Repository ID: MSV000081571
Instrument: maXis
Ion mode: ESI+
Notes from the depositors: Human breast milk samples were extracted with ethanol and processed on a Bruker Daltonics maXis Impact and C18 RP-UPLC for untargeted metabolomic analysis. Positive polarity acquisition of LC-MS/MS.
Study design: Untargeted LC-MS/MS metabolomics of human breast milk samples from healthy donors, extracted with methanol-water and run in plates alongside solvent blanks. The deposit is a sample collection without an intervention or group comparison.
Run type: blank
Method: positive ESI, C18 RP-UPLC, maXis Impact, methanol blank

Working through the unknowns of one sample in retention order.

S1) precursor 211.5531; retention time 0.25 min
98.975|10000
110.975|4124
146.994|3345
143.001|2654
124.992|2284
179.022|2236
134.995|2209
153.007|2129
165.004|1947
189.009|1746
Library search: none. Formula: undetermined.

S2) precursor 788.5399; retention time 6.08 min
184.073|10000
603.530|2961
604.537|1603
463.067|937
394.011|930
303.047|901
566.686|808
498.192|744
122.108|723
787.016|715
Likely formula C42H78NO10P ([M+H]+, ion C42H79NO10P+). Class: Glycerophospholipids. This scan alone may not settle the call. Confidence 0.71.
Assigned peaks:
303.047 C8H16O10P+

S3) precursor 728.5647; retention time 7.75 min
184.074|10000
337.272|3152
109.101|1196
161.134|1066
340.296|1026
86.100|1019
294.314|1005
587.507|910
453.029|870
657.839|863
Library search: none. Formula: undetermined. Fragments with one fitting formula: 109.101 C8H13+.

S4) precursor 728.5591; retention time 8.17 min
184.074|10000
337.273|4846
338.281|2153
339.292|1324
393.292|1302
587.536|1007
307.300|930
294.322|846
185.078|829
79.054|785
Ion formula probably C41H79NO7P+.

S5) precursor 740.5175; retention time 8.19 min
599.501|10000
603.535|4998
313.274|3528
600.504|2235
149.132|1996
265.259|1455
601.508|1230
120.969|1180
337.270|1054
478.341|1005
Composition C41H75NO8P+; not identified further. This scan alone may not settle the call. Confidence 0.97.
Assigned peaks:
120.969 C2H2O4P+
149.132 C11H17+
313.274 C19H37O3+
599.501 C39H67O4+
603.535 C39H71O4+

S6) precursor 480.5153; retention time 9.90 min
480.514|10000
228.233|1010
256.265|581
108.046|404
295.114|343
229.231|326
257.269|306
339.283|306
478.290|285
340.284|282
Ion formula probably C32H66NO+. This scan alone may not settle the call.

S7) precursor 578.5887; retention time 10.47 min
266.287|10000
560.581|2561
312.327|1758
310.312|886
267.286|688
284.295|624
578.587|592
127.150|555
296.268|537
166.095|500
Composition C38H76NO2+; not identified further. This scan alone may not settle the call.
